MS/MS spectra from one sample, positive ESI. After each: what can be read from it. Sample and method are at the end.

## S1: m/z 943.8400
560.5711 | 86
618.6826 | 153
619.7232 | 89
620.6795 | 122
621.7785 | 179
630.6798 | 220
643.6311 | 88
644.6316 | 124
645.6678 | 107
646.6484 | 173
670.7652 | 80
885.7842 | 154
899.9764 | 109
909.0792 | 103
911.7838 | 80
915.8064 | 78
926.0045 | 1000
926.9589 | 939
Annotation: Ion formula probably C59H111N2O6+. Another ion of the same compound would help confirm this. Eluted at 1712 s.

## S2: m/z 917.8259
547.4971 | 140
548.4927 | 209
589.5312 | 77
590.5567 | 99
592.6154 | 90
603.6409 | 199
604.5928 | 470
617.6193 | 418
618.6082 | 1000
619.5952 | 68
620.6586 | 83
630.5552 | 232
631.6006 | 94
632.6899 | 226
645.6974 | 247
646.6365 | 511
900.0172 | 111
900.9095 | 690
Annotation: Ion formula probably C57H109N2O6+. Another ion of the same compound would help confirm this. Eluted at 1714 s.

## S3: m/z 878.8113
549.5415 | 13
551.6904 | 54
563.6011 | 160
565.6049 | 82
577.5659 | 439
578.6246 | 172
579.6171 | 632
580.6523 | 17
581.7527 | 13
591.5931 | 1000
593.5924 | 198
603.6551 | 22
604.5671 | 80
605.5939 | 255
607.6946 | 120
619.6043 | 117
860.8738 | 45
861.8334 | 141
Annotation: Ion formula probably C55H108NO6+. This scan alone may not settle the call. Eluted at 1721 s.

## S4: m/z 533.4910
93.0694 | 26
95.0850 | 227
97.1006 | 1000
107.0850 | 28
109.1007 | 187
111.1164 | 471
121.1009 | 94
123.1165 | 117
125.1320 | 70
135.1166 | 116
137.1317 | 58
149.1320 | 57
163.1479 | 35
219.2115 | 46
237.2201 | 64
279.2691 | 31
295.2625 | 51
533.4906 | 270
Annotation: Ion formula probably C35H65O3+. Eluted at 1710 s.
Annotated peaks: 95.0850: C7H11+; 97.1006: C7H13+; 109.1007: C8H13+; 111.1164: C8H15+; 121.1009: C9H13+; 123.1165: C9H15+; 125.1320: C9H17+; 135.1166: C10H15+; 137.1317: C10H17+; 149.1320: C11H17+; 237.2201: C16H29O+; 295.2625: C19H35O2+; 533.4906: C35H65O3+ precursor

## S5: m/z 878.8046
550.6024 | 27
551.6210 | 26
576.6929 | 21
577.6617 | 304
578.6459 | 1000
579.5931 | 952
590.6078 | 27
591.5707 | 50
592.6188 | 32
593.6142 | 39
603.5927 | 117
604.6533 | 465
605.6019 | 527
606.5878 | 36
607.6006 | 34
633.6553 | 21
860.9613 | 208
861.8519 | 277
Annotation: The ion is C55H106NO6+. The selected precursor is its M+2 isotope peak. Eluted at 1702 s.

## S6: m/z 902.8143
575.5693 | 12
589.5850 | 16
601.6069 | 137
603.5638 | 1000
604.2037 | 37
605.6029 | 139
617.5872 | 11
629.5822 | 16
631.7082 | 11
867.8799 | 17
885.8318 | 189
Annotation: The ion is C57H108NO6+. This scan alone may not settle the call. Eluted at 1717 s.

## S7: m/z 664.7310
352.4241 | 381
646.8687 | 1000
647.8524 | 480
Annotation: Reads as inorganic or metal-containing ion. Eluted at 1721 s.

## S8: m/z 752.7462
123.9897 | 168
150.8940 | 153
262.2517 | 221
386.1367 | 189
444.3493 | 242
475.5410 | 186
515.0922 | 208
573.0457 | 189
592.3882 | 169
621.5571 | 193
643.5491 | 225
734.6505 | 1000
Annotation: Ion formula probably C48H98NO4+. This scan alone may not settle the call. Eluted at 1720 s.

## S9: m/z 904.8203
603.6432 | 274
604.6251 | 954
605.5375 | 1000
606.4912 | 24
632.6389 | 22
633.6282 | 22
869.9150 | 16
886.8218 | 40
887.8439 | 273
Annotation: Ion formula probably C57H108NO6+. The selected precursor is its M+2 isotope peak. Eluted at 1702 s.

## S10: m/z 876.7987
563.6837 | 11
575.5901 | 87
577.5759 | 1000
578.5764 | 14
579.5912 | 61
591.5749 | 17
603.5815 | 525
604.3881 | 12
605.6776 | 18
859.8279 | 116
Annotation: Ion formula probably C55H106NO6+. This scan alone may not settle the call. Eluted at 1713 s.

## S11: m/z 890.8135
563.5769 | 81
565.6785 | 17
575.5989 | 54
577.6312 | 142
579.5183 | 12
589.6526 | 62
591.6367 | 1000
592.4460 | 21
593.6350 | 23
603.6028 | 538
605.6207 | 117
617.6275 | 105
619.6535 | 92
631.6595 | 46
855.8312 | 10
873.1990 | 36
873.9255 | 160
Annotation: Ion formula probably C56H108NO6+. This scan alone may not settle the call. Eluted at 1714 s.

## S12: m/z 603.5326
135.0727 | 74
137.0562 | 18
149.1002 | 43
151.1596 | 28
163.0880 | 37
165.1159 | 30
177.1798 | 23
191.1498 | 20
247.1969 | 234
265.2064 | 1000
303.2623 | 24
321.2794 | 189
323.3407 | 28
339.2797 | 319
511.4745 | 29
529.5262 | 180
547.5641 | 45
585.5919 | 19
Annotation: The ion is C39H71O4+. This scan alone may not settle the call. Much of the strong signal is not assigned to this ion. Eluted at 1706 s.

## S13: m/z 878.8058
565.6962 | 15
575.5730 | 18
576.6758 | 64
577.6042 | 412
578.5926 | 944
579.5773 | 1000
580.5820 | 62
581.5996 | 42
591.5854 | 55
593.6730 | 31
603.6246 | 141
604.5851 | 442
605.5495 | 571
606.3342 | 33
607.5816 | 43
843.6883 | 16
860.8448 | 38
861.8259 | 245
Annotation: Ion formula probably C55H106NO6+. The selected precursor is its M+2 isotope peak. Eluted at 1712 s.

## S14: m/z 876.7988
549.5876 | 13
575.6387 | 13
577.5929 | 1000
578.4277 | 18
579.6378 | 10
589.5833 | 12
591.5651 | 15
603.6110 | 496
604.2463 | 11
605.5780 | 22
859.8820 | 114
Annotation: Ion formula probably C55H106NO6+. Eluted at 1704 s.
Annotated peaks: 577.5929: C39H77O2+

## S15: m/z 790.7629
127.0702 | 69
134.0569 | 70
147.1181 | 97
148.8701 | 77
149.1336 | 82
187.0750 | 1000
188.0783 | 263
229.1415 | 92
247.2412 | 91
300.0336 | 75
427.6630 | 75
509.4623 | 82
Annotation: Ion formula probably C51H100NO4+. This scan alone may not settle the call. Eluted at 1709 s.

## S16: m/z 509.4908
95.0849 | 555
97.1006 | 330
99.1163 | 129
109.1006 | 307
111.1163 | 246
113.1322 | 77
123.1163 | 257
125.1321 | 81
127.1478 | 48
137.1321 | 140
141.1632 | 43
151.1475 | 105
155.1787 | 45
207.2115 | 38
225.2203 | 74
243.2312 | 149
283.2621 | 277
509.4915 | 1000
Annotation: Ion formula probably C33H65O3+. Eluted at 1719 s.
Annotated peaks: 95.0849: C7H11+; 97.1006: C7H13+; 99.1163: C7H15+; 109.1006: C8H13+; 111.1163: C8H15+; 113.1322: C8H17+; 123.1163: C9H15+; 125.1321: C9H17+; 127.1478: C9H19+; 137.1321: C10H17+; 141.1632: C10H21+; 151.1475: C11H19+; 155.1787: C11H23+; 225.2203: C15H29O+; 243.2312: C15H31O2+; 283.2621: C18H35O2+; 509.4915: C33H65O3+ precursor

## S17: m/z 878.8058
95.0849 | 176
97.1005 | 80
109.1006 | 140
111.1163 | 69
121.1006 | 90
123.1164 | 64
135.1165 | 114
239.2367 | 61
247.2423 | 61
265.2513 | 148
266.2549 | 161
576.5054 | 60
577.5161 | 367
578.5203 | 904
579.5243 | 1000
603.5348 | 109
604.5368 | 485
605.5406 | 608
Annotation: Ion formula probably C55H106NO6+. The selected precursor is its M+2 isotope peak. Eluted at 1712 s.

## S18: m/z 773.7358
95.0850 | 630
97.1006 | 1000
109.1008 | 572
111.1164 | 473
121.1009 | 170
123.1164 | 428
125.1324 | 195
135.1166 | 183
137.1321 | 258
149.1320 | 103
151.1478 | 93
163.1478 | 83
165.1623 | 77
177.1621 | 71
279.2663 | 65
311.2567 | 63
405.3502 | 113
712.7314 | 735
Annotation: Ion formula probably C51H97O4+. Eluted at 1710 s.
Annotated peaks: 95.0850: C7H11+; 97.1006: C7H13+; 109.1008: C8H13+; 111.1164: C8H15+; 121.1009: C9H13+; 123.1164: C9H15+; 125.1324: C9H17+; 135.1166: C10H15+; 137.1321: C10H17+; 149.1320: C11H17+; 151.1478: C11H19+; 163.1478: C12H19+; 279.2663: C19H35O+; 311.2567: C19H35O3+; 405.3502: C30H45+

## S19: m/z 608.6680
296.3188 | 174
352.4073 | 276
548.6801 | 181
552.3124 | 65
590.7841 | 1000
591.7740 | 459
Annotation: Reads as inorganic or metal-containing ion. This scan alone may not settle the call. Eluted at 1704 s.

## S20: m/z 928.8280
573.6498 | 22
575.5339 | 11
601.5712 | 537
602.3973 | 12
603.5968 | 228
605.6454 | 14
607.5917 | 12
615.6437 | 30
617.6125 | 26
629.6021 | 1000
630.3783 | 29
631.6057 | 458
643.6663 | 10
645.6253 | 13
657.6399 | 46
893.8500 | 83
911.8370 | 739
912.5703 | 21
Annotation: Ion formula probably C59H110NO6+. This scan alone may not settle the call. Eluted at 1706 s.

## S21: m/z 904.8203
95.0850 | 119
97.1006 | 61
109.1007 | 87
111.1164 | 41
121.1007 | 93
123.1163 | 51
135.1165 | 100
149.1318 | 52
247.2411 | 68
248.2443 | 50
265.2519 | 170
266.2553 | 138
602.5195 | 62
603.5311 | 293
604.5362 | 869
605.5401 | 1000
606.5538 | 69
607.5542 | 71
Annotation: Ion formula probably C57H108NO6+. The selected precursor is its M+2 isotope peak. Eluted at 1711 s.

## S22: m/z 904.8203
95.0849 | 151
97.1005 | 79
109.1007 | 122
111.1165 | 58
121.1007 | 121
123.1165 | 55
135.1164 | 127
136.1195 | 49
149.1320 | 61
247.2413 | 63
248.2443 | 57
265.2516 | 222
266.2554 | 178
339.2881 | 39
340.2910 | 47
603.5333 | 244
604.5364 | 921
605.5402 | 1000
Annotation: The ion is C57H108NO6+. The selected precursor is its M+2 isotope peak. Eluted at 1702 s.

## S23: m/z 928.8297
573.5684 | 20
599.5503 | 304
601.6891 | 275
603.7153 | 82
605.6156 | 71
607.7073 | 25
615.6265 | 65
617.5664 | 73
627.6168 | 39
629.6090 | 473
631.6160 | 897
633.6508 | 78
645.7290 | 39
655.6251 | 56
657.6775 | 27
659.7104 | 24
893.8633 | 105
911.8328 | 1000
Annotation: Ion formula probably C59H110NO6+. Eluted at 1715 s.

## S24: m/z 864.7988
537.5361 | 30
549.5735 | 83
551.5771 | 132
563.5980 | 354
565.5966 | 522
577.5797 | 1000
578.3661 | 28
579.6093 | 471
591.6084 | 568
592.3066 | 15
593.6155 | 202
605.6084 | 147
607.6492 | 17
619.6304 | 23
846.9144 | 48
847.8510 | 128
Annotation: Ion formula probably C54H106NO6+. Eluted at 1710 s.
Annotated peaks: 551.5771: C37H75O2+; 591.6084: C40H79O2+

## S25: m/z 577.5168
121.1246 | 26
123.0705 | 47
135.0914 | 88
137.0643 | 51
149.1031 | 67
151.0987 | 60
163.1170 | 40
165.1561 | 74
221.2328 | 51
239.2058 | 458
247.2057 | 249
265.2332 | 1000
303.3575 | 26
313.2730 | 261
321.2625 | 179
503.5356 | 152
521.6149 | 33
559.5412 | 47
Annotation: Ion formula probably C37H69O4+. Eluted at 1706 s.

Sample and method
Source given for the study: soil microbial community
Acquired on: LTQ Orbitrap Velos Pro
Preparation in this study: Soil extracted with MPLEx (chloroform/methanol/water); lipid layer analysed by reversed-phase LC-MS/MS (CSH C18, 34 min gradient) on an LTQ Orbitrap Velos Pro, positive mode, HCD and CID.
Time: 10 min after wet-up
Treatment: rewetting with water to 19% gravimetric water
Material: arid grassland soil
Method: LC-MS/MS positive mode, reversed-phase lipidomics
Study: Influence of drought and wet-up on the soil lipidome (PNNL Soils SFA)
Keywords: soil lipidomics, drought, wet-up
